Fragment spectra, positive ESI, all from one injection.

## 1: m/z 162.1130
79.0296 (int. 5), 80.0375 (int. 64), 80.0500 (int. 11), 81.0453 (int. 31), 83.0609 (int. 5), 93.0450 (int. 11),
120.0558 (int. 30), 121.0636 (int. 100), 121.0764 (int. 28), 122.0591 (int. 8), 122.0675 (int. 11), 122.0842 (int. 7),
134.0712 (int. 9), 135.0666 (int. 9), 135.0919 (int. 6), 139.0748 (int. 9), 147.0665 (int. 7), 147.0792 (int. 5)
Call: Composition C7H16NO3+; not identified further. This scan alone may not settle the call. Much of the strong signal is not assigned to this ion. RT 721 s.

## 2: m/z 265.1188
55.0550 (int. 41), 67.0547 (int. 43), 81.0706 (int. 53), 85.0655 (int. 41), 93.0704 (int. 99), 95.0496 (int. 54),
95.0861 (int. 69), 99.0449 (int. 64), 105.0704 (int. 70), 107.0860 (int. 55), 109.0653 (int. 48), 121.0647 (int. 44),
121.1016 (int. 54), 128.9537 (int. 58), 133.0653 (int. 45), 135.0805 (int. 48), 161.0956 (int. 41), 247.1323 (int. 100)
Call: Ion formula probably C13H17N2O4+. This scan alone may not settle the call. RT 725 s.
Fragment ions: 55.0550 = C4H7+; 67.0547 = C5H7+; 81.0706 = C6H9+; 85.0655 = C5H9O+; 93.0704 = C7H9+; 95.0496 = C6H7O+; 95.0861 = C7H11+; 99.0449 = C5H7O2+; 105.0704 = C8H9+; 107.0860 = C8H11+; 109.0653 = C7H9O+; 121.0647 = C8H9O+; 121.1016 = C9H13+; 133.0653 = C9H9O+; 135.0805 = C9H11O+; 161.0956 = C11H13O+

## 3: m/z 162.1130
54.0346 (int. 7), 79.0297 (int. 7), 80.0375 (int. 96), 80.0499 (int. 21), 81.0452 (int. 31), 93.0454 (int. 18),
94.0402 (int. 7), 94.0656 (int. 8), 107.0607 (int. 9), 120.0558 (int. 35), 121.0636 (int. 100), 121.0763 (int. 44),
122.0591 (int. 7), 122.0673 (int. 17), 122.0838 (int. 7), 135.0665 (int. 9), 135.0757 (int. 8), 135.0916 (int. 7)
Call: Composition C7H16NO3+; not identified further. This scan alone may not settle the call. Much of the strong signal is not assigned to this ion. RT 719 s.

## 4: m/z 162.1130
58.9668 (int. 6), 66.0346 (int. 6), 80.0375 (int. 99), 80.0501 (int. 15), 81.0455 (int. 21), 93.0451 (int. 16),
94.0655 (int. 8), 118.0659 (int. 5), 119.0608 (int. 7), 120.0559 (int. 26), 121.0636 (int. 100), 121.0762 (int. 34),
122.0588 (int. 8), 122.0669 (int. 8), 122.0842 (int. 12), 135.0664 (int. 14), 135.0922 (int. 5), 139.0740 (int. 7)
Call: Composition C7H16NO3+; not identified further. This scan alone may not settle the call. Much of the strong signal is not assigned to this ion. RT 716 s.

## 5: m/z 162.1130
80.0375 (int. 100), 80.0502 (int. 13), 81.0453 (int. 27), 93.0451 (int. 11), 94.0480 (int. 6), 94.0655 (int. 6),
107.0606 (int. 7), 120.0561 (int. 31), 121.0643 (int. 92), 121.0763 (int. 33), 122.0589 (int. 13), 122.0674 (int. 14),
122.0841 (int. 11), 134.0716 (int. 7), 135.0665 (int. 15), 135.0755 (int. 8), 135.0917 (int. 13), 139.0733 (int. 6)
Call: Composition C7H16NO3+; not identified further. This scan alone may not settle the call. Much of the strong signal is not assigned to this ion. RT 711 s.

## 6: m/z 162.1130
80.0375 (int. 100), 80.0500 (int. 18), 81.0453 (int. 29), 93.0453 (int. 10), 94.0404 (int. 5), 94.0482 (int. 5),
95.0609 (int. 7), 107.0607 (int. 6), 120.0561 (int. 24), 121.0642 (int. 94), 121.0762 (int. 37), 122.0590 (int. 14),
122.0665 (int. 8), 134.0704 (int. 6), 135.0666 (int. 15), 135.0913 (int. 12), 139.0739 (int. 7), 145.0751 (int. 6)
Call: Composition C7H16NO3+; not identified further. This scan alone may not settle the call. Much of the strong signal is not assigned to this ion. RT 713 s.

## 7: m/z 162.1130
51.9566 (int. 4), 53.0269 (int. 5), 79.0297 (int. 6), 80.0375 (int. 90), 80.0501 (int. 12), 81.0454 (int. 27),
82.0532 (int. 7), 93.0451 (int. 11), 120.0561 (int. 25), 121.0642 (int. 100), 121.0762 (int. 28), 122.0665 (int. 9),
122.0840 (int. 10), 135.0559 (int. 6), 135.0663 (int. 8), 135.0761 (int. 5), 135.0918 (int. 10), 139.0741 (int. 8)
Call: Composition C7H16NO3+; not identified further. This scan alone may not settle the call. Much of the strong signal is not assigned to this ion. RT 715 s.

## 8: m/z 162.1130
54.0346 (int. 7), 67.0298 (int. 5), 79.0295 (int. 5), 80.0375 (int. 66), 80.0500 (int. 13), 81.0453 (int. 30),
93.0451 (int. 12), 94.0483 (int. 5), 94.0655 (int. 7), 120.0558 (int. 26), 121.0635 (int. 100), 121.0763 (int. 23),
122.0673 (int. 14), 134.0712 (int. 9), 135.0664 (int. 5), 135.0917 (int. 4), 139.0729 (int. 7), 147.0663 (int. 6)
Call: Composition C7H16NO3+; not identified further. This scan alone may not settle the call. Much of the strong signal is not assigned to this ion. RT 720 s.

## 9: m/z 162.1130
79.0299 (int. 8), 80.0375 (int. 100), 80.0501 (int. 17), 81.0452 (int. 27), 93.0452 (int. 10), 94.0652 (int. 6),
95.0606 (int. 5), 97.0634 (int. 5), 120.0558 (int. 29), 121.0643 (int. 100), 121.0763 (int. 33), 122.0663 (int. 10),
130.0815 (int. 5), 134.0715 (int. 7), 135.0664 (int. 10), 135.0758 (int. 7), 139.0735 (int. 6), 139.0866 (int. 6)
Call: Composition C7H16NO3+; not identified further. This scan alone may not settle the call. Much of the strong signal is not assigned to this ion. RT 716 s.

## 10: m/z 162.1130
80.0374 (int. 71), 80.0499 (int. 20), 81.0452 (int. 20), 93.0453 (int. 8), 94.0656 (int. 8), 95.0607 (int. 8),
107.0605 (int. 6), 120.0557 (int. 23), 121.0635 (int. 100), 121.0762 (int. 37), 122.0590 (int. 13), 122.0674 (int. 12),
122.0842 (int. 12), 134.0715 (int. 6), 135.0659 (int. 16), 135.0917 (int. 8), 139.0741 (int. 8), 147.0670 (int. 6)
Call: Ion formula probably C7H16NO3+. This spectrum alone may not be enough to confirm it. Much of the strong signal is not assigned to this ion. RT 709 s.

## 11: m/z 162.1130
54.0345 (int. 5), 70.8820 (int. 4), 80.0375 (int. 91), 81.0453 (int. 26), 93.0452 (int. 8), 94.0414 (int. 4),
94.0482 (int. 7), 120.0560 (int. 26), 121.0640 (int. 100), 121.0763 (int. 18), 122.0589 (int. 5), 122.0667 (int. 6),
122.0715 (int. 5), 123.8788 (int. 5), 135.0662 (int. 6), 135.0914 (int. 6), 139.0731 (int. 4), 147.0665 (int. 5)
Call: Composition C7H16NO3+; not identified further. This scan alone may not settle the call. Much of the strong signal is not assigned to this ion. RT 717 s.

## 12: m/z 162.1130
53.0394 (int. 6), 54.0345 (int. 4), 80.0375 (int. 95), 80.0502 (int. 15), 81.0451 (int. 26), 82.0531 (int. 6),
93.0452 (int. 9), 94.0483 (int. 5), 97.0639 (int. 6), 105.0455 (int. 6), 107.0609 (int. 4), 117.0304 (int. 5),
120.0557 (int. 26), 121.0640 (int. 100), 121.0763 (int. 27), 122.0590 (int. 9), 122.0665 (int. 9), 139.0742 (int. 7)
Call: Composition C7H16NO3+; not identified further. This scan alone may not settle the call. Much of the strong signal is not assigned to this ion. RT 714 s.

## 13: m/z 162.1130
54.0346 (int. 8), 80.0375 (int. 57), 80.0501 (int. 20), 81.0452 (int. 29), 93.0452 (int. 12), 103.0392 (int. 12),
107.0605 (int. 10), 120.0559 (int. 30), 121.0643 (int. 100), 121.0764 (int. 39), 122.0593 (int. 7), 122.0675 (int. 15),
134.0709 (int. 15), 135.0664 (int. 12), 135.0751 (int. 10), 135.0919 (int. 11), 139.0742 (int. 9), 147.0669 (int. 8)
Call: Composition C7H16NO3+; not identified further. This scan alone may not settle the call. Much of the strong signal is not assigned to this ion. RT 722 s.

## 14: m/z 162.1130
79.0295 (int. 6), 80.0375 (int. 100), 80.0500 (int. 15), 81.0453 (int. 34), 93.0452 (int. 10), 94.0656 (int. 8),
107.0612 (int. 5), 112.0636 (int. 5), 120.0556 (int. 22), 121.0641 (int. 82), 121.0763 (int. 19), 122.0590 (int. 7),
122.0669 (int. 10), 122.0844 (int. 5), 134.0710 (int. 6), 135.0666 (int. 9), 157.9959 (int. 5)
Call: Composition C7H16NO3+; not identified further. This scan alone may not settle the call. Much of the strong signal is not assigned to this ion. RT 712 s.

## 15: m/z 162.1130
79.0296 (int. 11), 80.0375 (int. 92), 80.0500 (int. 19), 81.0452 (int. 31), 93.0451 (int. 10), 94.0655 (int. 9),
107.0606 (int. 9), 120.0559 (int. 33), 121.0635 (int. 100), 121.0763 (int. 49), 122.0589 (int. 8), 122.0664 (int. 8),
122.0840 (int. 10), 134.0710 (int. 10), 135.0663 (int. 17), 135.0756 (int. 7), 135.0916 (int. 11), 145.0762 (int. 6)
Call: Composition C7H16NO3+; not identified further. This scan alone may not settle the call. Much of the strong signal is not assigned to this ion. RT 713 s.

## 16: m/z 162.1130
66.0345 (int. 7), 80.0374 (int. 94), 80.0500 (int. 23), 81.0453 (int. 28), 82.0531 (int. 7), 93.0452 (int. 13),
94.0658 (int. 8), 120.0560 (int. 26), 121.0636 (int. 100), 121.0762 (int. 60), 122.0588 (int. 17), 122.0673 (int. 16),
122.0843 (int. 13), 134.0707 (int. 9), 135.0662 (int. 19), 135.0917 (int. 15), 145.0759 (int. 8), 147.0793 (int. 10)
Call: Composition C7H16NO3+; not identified further. This scan alone may not settle the call. Much of the strong signal is not assigned to this ion. RT 714 s.

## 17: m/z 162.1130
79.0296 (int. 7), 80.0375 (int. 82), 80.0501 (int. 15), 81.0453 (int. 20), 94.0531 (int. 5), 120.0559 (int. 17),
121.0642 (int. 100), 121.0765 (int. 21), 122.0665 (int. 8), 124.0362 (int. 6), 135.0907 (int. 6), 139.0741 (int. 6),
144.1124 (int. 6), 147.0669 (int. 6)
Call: Ion formula probably C7H16NO3+. This spectrum alone may not be enough to confirm it. Much of the strong signal is not assigned to this ion. RT 710 s.

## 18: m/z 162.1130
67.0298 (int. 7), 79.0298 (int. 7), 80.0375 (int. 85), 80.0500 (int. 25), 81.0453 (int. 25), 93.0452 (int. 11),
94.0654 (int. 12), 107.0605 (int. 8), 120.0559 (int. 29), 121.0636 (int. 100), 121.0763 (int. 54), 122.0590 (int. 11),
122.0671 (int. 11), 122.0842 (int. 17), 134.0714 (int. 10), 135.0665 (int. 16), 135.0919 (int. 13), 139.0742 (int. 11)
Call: Ion formula probably C7H16NO3+. This spectrum alone may not be enough to confirm it. Much of the strong signal is not assigned to this ion. RT 708 s.

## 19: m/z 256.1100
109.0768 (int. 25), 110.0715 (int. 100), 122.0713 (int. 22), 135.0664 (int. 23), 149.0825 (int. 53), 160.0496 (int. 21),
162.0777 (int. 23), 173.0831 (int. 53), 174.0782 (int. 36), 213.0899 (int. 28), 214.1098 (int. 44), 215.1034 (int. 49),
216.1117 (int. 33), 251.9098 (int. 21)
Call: Likely inorganic or metal-containing ion. This scan alone may not settle the call. RT 725 s.

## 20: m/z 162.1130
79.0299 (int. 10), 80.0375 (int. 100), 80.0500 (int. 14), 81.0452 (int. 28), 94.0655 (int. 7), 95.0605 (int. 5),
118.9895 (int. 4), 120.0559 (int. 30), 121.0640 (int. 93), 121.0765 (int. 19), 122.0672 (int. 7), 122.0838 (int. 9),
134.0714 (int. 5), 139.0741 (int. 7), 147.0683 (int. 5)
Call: Ion formula probably C7H16NO3+. This spectrum alone may not be enough to confirm it. Much of the strong signal is not assigned to this ion. RT 709 s.

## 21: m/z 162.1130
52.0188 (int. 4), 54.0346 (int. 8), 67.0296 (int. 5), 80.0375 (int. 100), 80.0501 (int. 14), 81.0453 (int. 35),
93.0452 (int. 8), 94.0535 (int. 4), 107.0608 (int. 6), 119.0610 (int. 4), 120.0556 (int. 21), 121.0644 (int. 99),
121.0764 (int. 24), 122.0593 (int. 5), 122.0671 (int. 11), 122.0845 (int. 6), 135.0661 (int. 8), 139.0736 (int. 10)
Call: Composition C7H16NO3+; not identified further. This scan alone may not settle the call. Much of the strong signal is not assigned to this ion. RT 718 s.

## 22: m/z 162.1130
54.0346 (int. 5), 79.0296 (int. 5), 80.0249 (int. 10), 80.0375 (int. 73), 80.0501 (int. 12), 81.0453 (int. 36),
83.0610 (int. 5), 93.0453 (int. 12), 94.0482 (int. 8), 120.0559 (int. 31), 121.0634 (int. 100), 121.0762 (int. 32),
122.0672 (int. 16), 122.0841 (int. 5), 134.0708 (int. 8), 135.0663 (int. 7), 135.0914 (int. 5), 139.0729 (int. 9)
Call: Composition C7H16NO3+; not identified further. This scan alone may not settle the call. Much of the strong signal is not assigned to this ion. RT 719 s.

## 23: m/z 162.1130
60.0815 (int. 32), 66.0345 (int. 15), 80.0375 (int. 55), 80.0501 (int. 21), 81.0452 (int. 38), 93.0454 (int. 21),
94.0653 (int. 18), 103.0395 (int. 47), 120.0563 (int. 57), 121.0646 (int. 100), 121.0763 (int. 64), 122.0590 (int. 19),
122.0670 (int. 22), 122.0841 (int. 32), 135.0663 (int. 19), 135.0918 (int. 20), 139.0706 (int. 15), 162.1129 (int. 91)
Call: Composition C7H16NO3+; not identified further. RT 723 s.

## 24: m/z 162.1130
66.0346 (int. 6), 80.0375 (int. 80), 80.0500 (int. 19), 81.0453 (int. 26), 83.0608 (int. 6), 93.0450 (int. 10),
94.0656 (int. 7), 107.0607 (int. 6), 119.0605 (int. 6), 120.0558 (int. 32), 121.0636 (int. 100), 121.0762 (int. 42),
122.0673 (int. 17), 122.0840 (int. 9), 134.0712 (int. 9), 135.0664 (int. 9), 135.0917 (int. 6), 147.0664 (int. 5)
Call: Composition C7H16NO3+; not identified further. This scan alone may not settle the call. Much of the strong signal is not assigned to this ion. RT 718 s.

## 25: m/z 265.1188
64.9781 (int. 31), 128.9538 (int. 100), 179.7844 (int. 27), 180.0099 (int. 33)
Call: Ion formula probably C13H17N2O4+. This scan alone may not settle the call. RT 723 s.

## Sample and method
Acquired on: Q Exactive Plus
Run type: pooled QC
Study: Swabbing Project Massive Documents data
Tags: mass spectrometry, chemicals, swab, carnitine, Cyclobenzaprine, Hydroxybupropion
